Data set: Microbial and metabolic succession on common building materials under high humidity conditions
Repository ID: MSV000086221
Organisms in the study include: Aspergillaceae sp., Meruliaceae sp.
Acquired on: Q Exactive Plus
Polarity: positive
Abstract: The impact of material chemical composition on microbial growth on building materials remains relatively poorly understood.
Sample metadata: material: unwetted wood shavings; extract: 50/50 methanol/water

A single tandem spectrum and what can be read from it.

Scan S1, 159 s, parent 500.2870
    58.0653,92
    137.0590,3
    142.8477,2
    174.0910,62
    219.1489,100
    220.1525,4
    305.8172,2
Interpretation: Fragments with one fitting formula: 58.0653 C3H8N+.
